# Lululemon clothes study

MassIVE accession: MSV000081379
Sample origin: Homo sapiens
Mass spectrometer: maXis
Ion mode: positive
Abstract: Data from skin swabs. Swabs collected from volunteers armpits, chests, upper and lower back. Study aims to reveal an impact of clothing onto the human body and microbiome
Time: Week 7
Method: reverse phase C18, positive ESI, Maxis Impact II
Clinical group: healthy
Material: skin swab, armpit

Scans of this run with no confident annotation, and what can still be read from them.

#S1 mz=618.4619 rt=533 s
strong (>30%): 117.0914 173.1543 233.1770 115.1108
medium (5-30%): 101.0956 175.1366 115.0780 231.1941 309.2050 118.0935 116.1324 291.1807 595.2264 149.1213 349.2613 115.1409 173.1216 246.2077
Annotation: No formula scored well. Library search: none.

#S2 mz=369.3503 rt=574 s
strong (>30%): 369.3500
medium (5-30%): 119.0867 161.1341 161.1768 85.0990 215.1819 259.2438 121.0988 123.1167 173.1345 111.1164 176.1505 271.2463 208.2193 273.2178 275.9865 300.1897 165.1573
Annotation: Best ion formula, uncertain: C27H45+.

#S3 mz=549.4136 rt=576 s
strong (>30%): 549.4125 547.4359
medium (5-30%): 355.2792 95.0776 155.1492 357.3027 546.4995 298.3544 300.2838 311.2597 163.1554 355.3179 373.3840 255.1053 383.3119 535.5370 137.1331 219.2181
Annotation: Mass differences fit C6H8O6 to 373.3840. Low-mass fragments fit 163.1554 C6H19N4O+, 137.1331 C10H17+. No formula scored well. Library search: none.
